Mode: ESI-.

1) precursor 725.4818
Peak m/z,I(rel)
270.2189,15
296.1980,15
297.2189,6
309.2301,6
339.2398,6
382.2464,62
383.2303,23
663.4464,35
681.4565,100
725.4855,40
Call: Best ion formula, uncertain: C36H65N6O9-.
Peak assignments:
270.2189: C14H28N3O2-
296.1980: C15H26N3O3-
297.2189: C16H29N2O3-
309.2301: C16H29N4O2-
382.2464: C18H32N5O4-
383.2303: C18H31N4O5-
663.4464: C34H59N6O7- (loss of C2H6O2)
681.4565: C34H61N6O8- (loss of C2H4O)
725.4855: precursor

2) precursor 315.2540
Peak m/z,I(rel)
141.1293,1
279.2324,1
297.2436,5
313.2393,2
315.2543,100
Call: [M-H]- of C18H36O4; probably 9,10-Dihydroxystearic acid, CCCCCCCCC(O)C(O)CCCCCCCC(=O)O or a near isomer.
Chance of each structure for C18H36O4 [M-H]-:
81% 9,10-Dihydroxystearic acid, CCCCCCCCC(O)C(O)CCCCCCCC(=O)O
3% 10,11-dihydroxy stearic acid, CCCCCCCC(O)C(O)CCCCCCCCC(=O)O
16% other
Peak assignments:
141.1293: C9H17O- (loss of C9H18O3)
279.2324: C18H31O2- (loss of 2 H2O)
297.2436: C18H33O3- (loss of H2O)
315.2543: precursor

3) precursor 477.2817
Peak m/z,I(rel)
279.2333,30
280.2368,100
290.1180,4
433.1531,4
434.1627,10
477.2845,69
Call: Composition C23H43NO7P-; not identified further. What was isolated is the M+1 isotope of that ion.

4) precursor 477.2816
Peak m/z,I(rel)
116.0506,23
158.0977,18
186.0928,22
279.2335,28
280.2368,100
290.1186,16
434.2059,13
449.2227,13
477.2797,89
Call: Composition C23H43NO7P-; not identified further. What was isolated is the M+1 isotope of that ion.

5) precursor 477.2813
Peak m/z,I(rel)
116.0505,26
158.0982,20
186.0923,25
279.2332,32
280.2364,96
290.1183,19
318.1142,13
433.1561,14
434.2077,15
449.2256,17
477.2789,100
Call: Composition C23H43NO7P-; not identified further. What was isolated is the M+1 isotope of that ion.

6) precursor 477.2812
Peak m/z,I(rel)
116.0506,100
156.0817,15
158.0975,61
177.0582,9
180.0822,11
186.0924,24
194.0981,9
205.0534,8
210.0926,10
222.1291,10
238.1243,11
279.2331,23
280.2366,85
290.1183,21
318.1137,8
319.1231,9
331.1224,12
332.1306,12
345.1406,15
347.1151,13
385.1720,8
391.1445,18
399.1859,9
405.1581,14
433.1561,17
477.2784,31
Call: Likely the lipid LPE 18:2 (C23H44NO7P, [M-H]-). What was isolated is the M+1 isotope of that ion.

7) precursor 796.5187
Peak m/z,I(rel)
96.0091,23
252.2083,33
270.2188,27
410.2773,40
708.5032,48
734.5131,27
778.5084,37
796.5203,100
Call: Best ion formula, uncertain: C39H70N7O10-.
Peak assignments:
96.0091: C4H2NO2-
252.2083: C14H26N3O-
270.2188: C14H28N3O2-
708.5032: C36H66N7O7- (loss of C3H4O3)
778.5084: C39H68N7O9- (loss of H2O)
796.5203: precursor

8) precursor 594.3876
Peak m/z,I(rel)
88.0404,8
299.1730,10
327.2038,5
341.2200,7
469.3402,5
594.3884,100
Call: Best ion formula, uncertain: C30H52N5O7-. This spectrum alone may not be enough to confirm it.
Chance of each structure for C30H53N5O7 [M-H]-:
6% CCCCCCCC1OC(=O)C(CC(C)C)NC(=O)C(C(C)C)NC(=O)C(C)NC(=O)C(C)NC(=O)CNC(=O)C1C
6% emericellamide D, CCCCCCC(C)C1CC(=O)NCC(=O)NC(C(C)C)C(=O)NC(CC(C)C)C(=O)NC(C)C(=O)NC(C)C(=O)O1
5% CCCCCCCCC1CC(=O)NCC(=O)NC(C(C)C)C(=O)NC(CC(C)C)C(=O)NC(C)C(=O)NC(C)C(=O)O1 (in silico)
4% emericellamide C, CCCCCCCC1OC(=O)C(C)NC(=O)C(C)NC(=O)C(CC(C)C)NC(=O)C(C(C)C)NC(=O)CNC(=O)C1C
4% CCCCCCC(C)C1OC(=O)CNC(=O)C(C)NC(=O)C(CC(C)C)NC(=O)C(C(C)C)NC(=O)CNC(=O)C1C
75% other
Peak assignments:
88.0404: C3H6NO2-
299.1730: C13H23N4O4-
327.2038: C15H27N4O4-
341.2200: C16H29N4O4-
469.3402: C24H45N4O5- (loss of C6H7NO2)
594.3884: precursor

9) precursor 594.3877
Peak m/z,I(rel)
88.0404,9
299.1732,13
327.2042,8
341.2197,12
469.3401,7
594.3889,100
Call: Best ion formula, uncertain: C30H52N5O7-. This spectrum alone may not be enough to confirm it.
Chance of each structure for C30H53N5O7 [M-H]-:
6% CCCCCCCC1OC(=O)C(CC(C)C)NC(=O)C(C(C)C)NC(=O)C(C)NC(=O)C(C)NC(=O)CNC(=O)C1C
6% emericellamide D, CCCCCCC(C)C1CC(=O)NCC(=O)NC(C(C)C)C(=O)NC(CC(C)C)C(=O)NC(C)C(=O)NC(C)C(=O)O1
5% CCCCCCCCC1CC(=O)NCC(=O)NC(C(C)C)C(=O)NC(CC(C)C)C(=O)NC(C)C(=O)NC(C)C(=O)O1 (in silico)
4% emericellamide C, CCCCCCCC1OC(=O)C(C)NC(=O)C(C)NC(=O)C(CC(C)C)NC(=O)C(C(C)C)NC(=O)CNC(=O)C1C
4% CCCCCCC(C)C1OC(=O)CNC(=O)C(C)NC(=O)C(CC(C)C)NC(=O)C(C(C)C)NC(=O)CNC(=O)C1C
75% other
Peak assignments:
88.0404: C3H6NO2-
299.1732: C13H23N4O4-
327.2042: C15H27N4O4-
341.2197: C16H29N4O4-
469.3401: C24H45N4O5- (loss of C6H7NO2)
594.3889: precursor

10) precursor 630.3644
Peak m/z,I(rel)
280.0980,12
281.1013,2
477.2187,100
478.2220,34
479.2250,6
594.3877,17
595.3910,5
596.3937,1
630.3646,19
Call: Best ion formula, uncertain: C30H53ClN5O7-. This scan alone may not settle the call. Much of the strong signal is not assigned to this ion.

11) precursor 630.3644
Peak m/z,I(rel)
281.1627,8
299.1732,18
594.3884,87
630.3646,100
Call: C30H53ClN5O7-; most likely C30H53N5O7 as [M+Cl]-. No structure assigned. Class: Peptidomimetics.
Chance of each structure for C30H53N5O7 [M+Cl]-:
10% emericellamide C, CCCCCCCC1OC(=O)C(C)NC(=O)C(C)NC(=O)C(CC(C)C)NC(=O)C(C(C)C)NC(=O)CNC(=O)C1C
6% emericellamide D, CCCCCCC(C)C1CC(=O)NCC(=O)NC(C(C)C)C(=O)NC(CC(C)C)C(=O)NC(C)C(=O)NC(C)C(=O)O1
84% other
Peak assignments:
281.1627: C13H21N4O3-
299.1732: C13H23N4O4-
594.3884: C30H52N5O7- (loss of HCl)
630.3646: precursor

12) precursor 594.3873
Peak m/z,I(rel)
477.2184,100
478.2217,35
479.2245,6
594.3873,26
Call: Composition C30H52N5O7-; not identified further. This scan alone may not settle the call. Much of the strong signal is not assigned to this ion.

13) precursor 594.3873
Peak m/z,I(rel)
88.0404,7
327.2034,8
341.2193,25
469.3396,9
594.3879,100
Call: Best ion formula, uncertain: C30H52N5O7-. This spectrum alone may not be enough to confirm it.
Chance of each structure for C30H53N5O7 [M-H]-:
7% CCCCCCCC1OC(=O)C(CC(C)C)NC(=O)C(C(C)C)NC(=O)C(C)NC(=O)C(C)NC(=O)CNC(=O)C1C
6% emericellamide D, CCCCCCC(C)C1CC(=O)NCC(=O)NC(C(C)C)C(=O)NC(CC(C)C)C(=O)NC(C)C(=O)NC(C)C(=O)O1
6% CCCCCCCCC1CC(=O)NCC(=O)NC(C(C)C)C(=O)NC(CC(C)C)C(=O)NC(C)C(=O)NC(C)C(=O)O1 (in silico)
5% emericellamide C, CCCCCCCC1OC(=O)C(C)NC(=O)C(C)NC(=O)C(CC(C)C)NC(=O)C(C(C)C)NC(=O)CNC(=O)C1C
4% CCCCCCC(C)C1OC(=O)CNC(=O)C(C)NC(=O)C(CC(C)C)NC(=O)C(C(C)C)NC(=O)CNC(=O)C1C
72% other
Peak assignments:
88.0404: C3H6NO2-
327.2034: C15H27N4O4-
341.2193: C16H29N4O4-
469.3396: C24H45N4O5- (loss of C6H7NO2)
594.3879: precursor

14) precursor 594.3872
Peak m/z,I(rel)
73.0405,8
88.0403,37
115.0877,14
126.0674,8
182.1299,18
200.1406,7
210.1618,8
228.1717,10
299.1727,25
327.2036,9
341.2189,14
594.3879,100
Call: C30H52N5O7-; most likely C30H53N5O7 as [M-H]-. No structure assigned. Class: Peptidomimetics.
Chance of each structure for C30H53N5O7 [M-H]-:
7% emericellamide C, CCCCCCCC1OC(=O)C(C)NC(=O)C(C)NC(=O)C(CC(C)C)NC(=O)C(C(C)C)NC(=O)CNC(=O)C1C
6% emericellamide D, CCCCCCC(C)C1CC(=O)NCC(=O)NC(C(C)C)C(=O)NC(CC(C)C)C(=O)NC(C)C(=O)NC(C)C(=O)O1
5% CCCCCCCCCC1OC(=O)C(C)NC(=O)C(C)NC(=O)C(CC(C)C)NC(=O)C(C(C)C)NC(=O)CNC1=O (in silico)
3% CCCCCCC(C)C1OC(=O)CNC(=O)C(C)NC(=O)C(CC(C)C)NC(=O)C(C(C)C)NC(=O)CNC(=O)C1C
3% CCCCCCCCC1CC(=O)NCC(=O)NC(C(C)C)C(=O)NC(CC(C)C)C(=O)NC(C)C(=O)NC(C)C(=O)O1 (in silico)
76% other
Peak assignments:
73.0405: C2H5N2O-
88.0403: C3H6NO2-
115.0877: C5H11N2O-
126.0674: C5H8N3O-
182.1299: C9H16N3O-
200.1406: C9H18N3O2-
210.1618: C11H20N3O-
228.1717: C11H22N3O2-
299.1727: C13H23N4O4-
327.2036: C15H27N4O4-
341.2189: C16H29N4O4-
594.3879: precursor

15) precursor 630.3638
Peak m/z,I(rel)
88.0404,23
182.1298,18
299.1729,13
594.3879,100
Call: C30H53ClN5O7-; most likely C30H53N5O7 as [M+Cl]-. No structure assigned. Class: Peptidomimetics.
Chance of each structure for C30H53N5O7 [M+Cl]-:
10% emericellamide C, CCCCCCCC1OC(=O)C(C)NC(=O)C(C)NC(=O)C(CC(C)C)NC(=O)C(C(C)C)NC(=O)CNC(=O)C1C
6% emericellamide D, CCCCCCC(C)C1CC(=O)NCC(=O)NC(C(C)C)C(=O)NC(CC(C)C)C(=O)NC(C)C(=O)NC(C)C(=O)O1
84% other
Peak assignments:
88.0404: C3H6NO2-
182.1298: C9H16N3O-
299.1729: C13H23N4O4-
594.3879: C30H52N5O7- (loss of HCl)
